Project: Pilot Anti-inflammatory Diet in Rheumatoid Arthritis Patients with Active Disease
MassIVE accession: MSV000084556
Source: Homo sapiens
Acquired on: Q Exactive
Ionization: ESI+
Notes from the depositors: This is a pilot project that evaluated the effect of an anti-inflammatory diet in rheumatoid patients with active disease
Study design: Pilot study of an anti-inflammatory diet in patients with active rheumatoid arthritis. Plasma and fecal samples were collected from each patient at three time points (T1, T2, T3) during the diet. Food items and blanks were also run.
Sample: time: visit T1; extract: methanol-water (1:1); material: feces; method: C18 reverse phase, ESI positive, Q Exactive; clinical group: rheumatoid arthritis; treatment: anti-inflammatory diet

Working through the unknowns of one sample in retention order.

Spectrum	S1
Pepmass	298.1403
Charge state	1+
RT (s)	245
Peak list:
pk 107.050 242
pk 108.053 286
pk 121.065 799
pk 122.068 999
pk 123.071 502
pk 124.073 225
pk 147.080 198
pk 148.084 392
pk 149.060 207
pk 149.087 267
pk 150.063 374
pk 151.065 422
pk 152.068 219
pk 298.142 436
Low-mass fragments fit 147.080 C10H11O+, 121.065 C8H9O+, 107.050 C7H7O+.

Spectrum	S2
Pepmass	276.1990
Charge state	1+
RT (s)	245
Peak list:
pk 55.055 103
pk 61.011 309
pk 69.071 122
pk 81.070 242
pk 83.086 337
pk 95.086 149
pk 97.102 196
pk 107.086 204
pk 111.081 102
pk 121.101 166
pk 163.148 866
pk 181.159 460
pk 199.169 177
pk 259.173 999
Ranked ion formulas (unconfirmed): C14H30NO2S+ (score 0.86, explains 74%). If right, neutral C14H29NO2S, [M+H]+. If C14H30NO2S+: main product ions: 259.173 C14H27O2S+, 199.169 C12H23O2+, 181.159 C12H21O+, 163.148 C12H19+, 121.101 C9H13+, 111.081 C7H11O+, 107.086 C8H11+, 97.102 C7H13+, 95.086 C7H11+, 83.086 C6H11+, 81.070 C6H9+, 69.071 C5H9+, 61.011 C2H5S+, 55.055 C4H7+. Neutral losses: NH3 to 259.173.

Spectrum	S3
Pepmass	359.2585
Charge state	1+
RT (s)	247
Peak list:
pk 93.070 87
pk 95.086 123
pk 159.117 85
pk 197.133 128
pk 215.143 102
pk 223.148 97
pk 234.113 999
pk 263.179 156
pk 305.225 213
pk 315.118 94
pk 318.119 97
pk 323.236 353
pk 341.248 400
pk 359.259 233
Tentative composition C23H35O3+.

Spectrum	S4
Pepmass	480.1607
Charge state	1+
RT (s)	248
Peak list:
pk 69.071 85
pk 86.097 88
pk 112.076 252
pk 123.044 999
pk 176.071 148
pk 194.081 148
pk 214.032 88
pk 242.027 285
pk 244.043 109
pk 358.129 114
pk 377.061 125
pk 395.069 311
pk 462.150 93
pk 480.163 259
Low-mass fragments fit 123.044 C7H7O2+, 112.076 C6H10NO+.

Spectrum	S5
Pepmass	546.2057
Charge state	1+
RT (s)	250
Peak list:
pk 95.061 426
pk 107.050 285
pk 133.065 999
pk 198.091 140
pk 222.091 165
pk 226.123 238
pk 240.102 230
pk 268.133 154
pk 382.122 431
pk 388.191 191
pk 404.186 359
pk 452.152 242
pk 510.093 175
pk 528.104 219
Ranked ion formulas (unconfirmed): C30H32N3O5S+ (score 0.32, explains 91%). Low-mass fragments fit 107.050 C7H7O+, 95.061 C5H7N2+.

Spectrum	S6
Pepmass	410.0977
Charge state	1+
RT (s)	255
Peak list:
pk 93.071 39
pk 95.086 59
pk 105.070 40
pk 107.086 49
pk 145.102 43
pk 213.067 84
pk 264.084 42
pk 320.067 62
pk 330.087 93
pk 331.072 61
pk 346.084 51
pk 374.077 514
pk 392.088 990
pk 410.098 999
Tentative composition C20H16N3O7+.
Annotated peaks: m/z 105.070 C8H9+; m/z 213.067 C12H9N2O2+; m/z 320.067 C17H10N3O4+; m/z 330.087 C19H12N3O3+; m/z 331.072 C19H11N2O4+; m/z 346.084 C19H12N3O4+; m/z 374.077 C20H12N3O5+; m/z 392.088 C20H14N3O6+; m/z 410.098 C20H16N3O7+ precursor

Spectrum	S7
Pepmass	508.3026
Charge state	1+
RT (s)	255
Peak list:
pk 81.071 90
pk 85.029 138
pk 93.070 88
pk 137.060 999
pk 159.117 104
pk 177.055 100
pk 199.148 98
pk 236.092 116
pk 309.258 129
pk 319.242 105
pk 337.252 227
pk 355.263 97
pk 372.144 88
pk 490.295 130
Ranked ion formulas (unconfirmed): C24H47NO8P+ (score 0.78, explains 87%). If right, neutral C24H46NO8P, [M+H]+. If C24H47NO8P+: peaks explained: 490.295 C24H45NO7P+, 337.252 C17H38O4P+, 309.258 C23H33+, 236.092 C12H14NO4+, 199.148 C15H19+, 177.055 C10H9O3+, 159.117 C12H15+, 137.060 C8H9O2+, 93.070 C7H9+, 85.029 C4H5O2+, 81.071 C6H9+.

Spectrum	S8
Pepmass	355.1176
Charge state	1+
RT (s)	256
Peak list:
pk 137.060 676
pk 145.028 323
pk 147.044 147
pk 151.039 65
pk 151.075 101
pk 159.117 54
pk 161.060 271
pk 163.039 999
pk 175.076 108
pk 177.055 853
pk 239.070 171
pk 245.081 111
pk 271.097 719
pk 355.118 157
Tentatively COc1cc(C=CC(=O)CC(=O)C=Cc2ccc(O)c(O)c2)ccc1O or a related isomer (C20H18O6, [M+H]+).
Ranked candidates for C20H18O6 [M+H]+: COc1cc(C=CC(=O)CC(=O)C=Cc2ccc(O)c(O)c2)ccc1O, p=0.43; Cc1cc(O)c(O)cc1C=CC(=O)CC(=O)C=Cc1ccc(O)c(O)c1, p=0.06; none of these, p=0.51
Annotated peaks: m/z 137.060 C8H9O2+; m/z 145.028 C9H5O2+; m/z 147.044 C9H7O2+; m/z 151.039 C8H7O3+; m/z 151.075 C9H11O2+; m/z 159.117 C12H15+; m/z 161.060 C10H9O2+; m/z 163.039 C9H7O3+; m/z 175.076 C11H11O2+; m/z 177.055 C10H9O3+; m/z 239.070 C15H11O3+; m/z 245.081 C14H13O4+; m/z 271.097 C16H15O4+; m/z 355.118 C20H19O6+ precursor

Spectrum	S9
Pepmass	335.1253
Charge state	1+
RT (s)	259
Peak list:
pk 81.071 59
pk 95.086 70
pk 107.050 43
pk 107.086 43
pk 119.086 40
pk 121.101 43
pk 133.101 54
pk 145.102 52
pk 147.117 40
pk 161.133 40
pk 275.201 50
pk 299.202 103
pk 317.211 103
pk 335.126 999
Likely formula C19H20O4 ([M+Na]+, ion C19H20NaO4+). Another ion of the same compound would help confirm this.
Annotated peaks: m/z 81.071 C6H9+; m/z 95.086 C7H11+; m/z 107.050 C7H7O+; m/z 107.086 C8H11+; m/z 119.086 C9H11+; m/z 121.101 C9H13+; m/z 133.101 C10H13+; m/z 145.102 C11H13+; m/z 147.117 C11H15+; m/z 161.133 C12H17+; m/z 335.126 C19H20NaO4+ precursor

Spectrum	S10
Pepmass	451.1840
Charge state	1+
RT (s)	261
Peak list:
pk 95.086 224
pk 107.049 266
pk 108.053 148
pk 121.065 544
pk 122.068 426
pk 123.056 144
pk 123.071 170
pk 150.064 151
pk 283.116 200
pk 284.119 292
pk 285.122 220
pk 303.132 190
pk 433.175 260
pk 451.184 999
Neutral losses: H2O to 433.175. Low-mass fragments fit 123.056 C6H7N2O+, 121.065 C8H9O+, 107.049 C7H7O+, 95.086 C7H11+.

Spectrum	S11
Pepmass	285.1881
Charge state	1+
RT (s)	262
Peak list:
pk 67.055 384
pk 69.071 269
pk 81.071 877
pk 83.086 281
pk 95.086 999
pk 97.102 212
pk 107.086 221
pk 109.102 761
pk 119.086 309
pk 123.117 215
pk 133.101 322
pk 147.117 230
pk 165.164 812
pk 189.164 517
Tentative composition C16H29O2S+. Another ion of the same compound would help confirm this.
Annotated peaks: m/z 67.055 C5H7+; m/z 69.071 C5H9+; m/z 81.071 C6H9+; m/z 83.086 C6H11+; m/z 95.086 C7H11+; m/z 97.102 C7H13+; m/z 107.086 C8H11+; m/z 109.102 C8H13+; m/z 119.086 C9H11+; m/z 123.117 C9H15+; m/z 133.101 C10H13+; m/z 147.117 C11H15+; m/z 165.164 C12H21+; m/z 189.164 C14H21+

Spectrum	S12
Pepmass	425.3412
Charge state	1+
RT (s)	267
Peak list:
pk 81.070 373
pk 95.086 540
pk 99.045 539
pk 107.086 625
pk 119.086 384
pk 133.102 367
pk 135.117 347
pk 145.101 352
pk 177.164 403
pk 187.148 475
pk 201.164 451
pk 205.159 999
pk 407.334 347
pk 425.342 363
Likely formula C29H44O2 ([M+H]+, ion C29H45O2+). Class: Prenol lipids.
Ranked candidates for C29H44O2 [M+H]+: CC1(C)CCC2=C(C1)C1CCC3C4(C)CCC(=O)C(C)(C)C4CCC3(C)C1(C)CC2=O (in silico), p=0.11; CC1CCC2(C=O)CCC3(C)C(=CCC4C5(C)CCC(=O)C(C)(C)C5CCC43C)C2C1, p=0.05; none of these, p=0.84
Annotated peaks: m/z 81.070 C6H9+; m/z 95.086 C7H11+; m/z 99.045 C5H7O2+; m/z 107.086 C8H11+; m/z 119.086 C9H11+; m/z 133.102 C10H13+; m/z 135.117 C10H15+; m/z 145.101 C11H13+; m/z 177.164 C13H21+; m/z 187.148 C14H19+; m/z 201.164 C15H21+; m/z 205.159 C14H21O+; m/z 425.342 C29H45O2+ precursor

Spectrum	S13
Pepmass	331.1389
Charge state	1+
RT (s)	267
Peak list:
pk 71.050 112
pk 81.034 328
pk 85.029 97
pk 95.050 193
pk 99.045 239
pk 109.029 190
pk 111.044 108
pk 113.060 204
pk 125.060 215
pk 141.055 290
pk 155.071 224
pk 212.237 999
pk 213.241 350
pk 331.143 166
Tentative composition C15H23O8+.
Annotated peaks: m/z 71.050 C4H7O+; m/z 81.034 C5H5O+; m/z 85.029 C4H5O2+; m/z 95.050 C6H7O+; m/z 99.045 C5H7O2+; m/z 109.029 C6H5O2+; m/z 111.044 C6H7O2+; m/z 113.060 C6H9O2+; m/z 125.060 C7H9O2+; m/z 141.055 C7H9O3+; m/z 155.071 C8H11O3+; m/z 331.143 C15H23O8+ precursor

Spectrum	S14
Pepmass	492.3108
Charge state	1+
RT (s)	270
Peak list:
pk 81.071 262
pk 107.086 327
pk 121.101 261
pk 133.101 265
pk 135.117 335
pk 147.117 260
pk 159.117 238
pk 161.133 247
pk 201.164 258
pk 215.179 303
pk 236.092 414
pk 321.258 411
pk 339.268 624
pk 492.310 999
Likely formula C31H45NO6 ([M+H-2H2O]+, ion C31H42NO4+). Class: Steroids and steroid derivatives.
Ranked candidates for C31H45NO6 [M+H-2H2O]+: CC(CCC(=O)Nc1ccc(O)c(C(=O)O)c1)C1CCC2C3CCC4CC(O)CCC4(C)C3CC(O)C12C (in silico), p=0.12; CC(CCC(=O)Nc1ccc(O)c(C(=O)O)c1)C1CCC2C3C(O)CC4CC(O)CCC4(C)C3CCC12C, p=0.05; none of these, p=0.83
Annotated peaks: m/z 81.071 C6H9+; m/z 107.086 C8H11+; m/z 121.101 C9H13+; m/z 133.101 C10H13+; m/z 135.117 C10H15+; m/z 147.117 C11H15+; m/z 159.117 C12H15+; m/z 161.133 C12H17+; m/z 201.164 C15H21+; m/z 215.179 C16H23+; m/z 236.092 C12H14NO4+; m/z 321.258 C24H33+; m/z 339.268 C24H35O+; m/z 492.310 C31H42NO4+ precursor

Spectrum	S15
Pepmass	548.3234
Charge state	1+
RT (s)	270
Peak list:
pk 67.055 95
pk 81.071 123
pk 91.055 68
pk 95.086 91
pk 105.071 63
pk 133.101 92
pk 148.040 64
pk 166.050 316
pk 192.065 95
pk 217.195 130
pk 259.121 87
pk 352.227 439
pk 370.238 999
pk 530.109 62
Low-mass fragments fit 133.101 C10H13+, 95.086 C7H11+, 91.055 C7H7+.
